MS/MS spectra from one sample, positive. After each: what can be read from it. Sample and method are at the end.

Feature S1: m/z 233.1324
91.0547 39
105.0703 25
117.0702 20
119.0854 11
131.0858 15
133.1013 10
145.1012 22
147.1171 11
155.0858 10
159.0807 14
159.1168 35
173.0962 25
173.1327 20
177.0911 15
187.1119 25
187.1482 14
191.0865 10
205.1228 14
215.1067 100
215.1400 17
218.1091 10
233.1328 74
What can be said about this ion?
Ion formula probably C18H17+. Retention time: 450 s.

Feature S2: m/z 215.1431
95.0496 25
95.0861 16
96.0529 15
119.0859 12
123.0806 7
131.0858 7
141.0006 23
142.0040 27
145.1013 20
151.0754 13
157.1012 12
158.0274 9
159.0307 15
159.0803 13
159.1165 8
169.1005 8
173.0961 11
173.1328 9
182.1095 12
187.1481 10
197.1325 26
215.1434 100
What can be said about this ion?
Ion formula C15H19O+; adduct and structure open. Retention time: 499 s.
Chance of each structure for C15H20O2 [M+H-H2O]+: C=C1C(=O)OC2CC3(C)CCCC(=C)C3CC12 (30%); Alloalantolactone, C=C1C(=O)OC2CC3(C)CCCC(C)=C3CC12 (10%); Frullanolide, C=C1C(=O)OC2C3=C(C)CCCC3(C)CCC12 (6%); something else (54%)
Peaks: 95.0496 = C6H7O+; 95.0861 = C7H11+; 119.0859 = C9H11+ loss of C6H8O; 123.0806 = C8H11O+ loss of C7H8; 131.0858 = C10H11+ loss of C5H8O; 145.1013 = C11H13+ loss of C4H6O; 157.1012 = C12H13+ loss of C3H6O; 159.0803 = C11H11O+ loss of C4H8; 159.1165 = C12H15+ loss of C3H4O; 173.0961 = C12H13O+ loss of C3H6; 173.1328 = C13H17+ loss of C2H2O; 182.1095 = C14H14+•; 187.1481 = C14H19+ loss of CO; 197.1325 = C15H17+ loss of H2O; 215.1434 = C15H19O+ (precursor)

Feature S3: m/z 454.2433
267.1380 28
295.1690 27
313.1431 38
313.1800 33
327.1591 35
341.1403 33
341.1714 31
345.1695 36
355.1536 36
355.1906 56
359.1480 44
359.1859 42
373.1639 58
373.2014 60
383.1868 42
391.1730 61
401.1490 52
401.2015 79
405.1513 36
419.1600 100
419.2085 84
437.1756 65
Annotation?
Likely formula C23H32O8 ([M+NH4]+, ion C23H36NO8+). Retention time: 405 s.

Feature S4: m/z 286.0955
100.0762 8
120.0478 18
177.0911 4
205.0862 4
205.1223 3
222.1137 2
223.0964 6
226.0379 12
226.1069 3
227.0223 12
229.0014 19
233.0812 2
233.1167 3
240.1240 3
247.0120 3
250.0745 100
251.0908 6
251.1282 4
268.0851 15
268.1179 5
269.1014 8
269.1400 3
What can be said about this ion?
Mass differences fit H2O to 268.0851, 2 H2O to 250.0745, C3H9N to 227.0223. Ranked ion formulas (unconfirmed): C9H20NO7S+ (42% of fragment height). If right, neutral C9H19NO7S, [M+H]+. Under C9H20NO7S+: fragment formulas: 268.0851 C9H18NO6S+, 250.0745 C9H16NO5S+, 227.0223 C6H11O7S+, 226.0379 C6H12NO6S+, 120.0478 C4H10NOS+, 100.0762 C5H10NO+. Retention time: 227 s.

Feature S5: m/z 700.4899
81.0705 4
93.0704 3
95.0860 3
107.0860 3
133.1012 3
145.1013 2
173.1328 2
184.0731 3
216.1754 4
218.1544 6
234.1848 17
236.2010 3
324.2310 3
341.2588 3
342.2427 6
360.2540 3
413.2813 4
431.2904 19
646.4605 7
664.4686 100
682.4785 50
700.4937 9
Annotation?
Ranked ion formulas (unconfirmed): C36H72NNaO8P+ (88% of fragment height). If right, neutral C36H72NO8P, [M+Na]+. Under C36H72NNaO8P+: peaks explained: 682.4785 C36H70NNaO7P+, 431.2904 C21H45NaO5P+, 218.1544 C14H20NO+, 216.1754 C15H22N+, 81.0705 C6H9+. Retention time: 486 s.

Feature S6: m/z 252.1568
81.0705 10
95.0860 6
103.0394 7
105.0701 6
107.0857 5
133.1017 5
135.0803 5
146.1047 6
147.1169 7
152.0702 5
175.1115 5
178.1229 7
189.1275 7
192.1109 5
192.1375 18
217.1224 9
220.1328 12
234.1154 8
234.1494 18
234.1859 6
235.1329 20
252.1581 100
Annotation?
Ion formula C12H23NNaO3+; adduct and structure open. This ion alone may not settle the call. Retention time: 447 s.

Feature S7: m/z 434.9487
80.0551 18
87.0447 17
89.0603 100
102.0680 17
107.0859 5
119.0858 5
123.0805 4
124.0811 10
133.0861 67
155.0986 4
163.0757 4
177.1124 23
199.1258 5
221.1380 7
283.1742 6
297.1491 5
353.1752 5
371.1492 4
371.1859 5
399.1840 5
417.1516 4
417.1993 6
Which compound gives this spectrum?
Fragments with one fitting formula: 133.0861 C6H13O3+, 119.0858 C9H11+, 89.0603 C4H9O2+, 87.0447 C4H7O2+. Possible markers: 133.0861 (polyethylene glycol unit), 89.0603 (polyethylene glycol unit). Retention time: 360 s.

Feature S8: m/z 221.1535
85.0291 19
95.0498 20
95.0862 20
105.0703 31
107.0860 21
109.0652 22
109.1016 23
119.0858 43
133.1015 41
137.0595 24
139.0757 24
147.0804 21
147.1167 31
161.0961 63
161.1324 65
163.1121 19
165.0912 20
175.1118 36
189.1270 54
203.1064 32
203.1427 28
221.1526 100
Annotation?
Mass differences fit H2O to 203.1427, CH4O to 189.1270, C2H6O to 175.1118, C2H4O2 to 161.1324. Fragments with one fitting formula: 163.1121 C11H15O+, 161.0961 C11H13O+, 133.1015 C10H13+, 119.0858 C9H11+, 109.1016 C8H13+, 109.0652 C7H9O+, 107.0860 C8H11+, 105.0703 C8H9+, 95.0862 C7H11+, 95.0498 C6H7O+, 85.0291 C4H5O2+. Retention time: 546 s.

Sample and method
Source given for the study: environmental samples
Mass spectrometer: Q Exactive
Preparation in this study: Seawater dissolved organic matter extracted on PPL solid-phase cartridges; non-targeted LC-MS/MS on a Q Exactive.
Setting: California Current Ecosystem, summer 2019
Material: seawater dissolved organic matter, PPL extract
Extract: PPL solid-phase extraction
Dataset: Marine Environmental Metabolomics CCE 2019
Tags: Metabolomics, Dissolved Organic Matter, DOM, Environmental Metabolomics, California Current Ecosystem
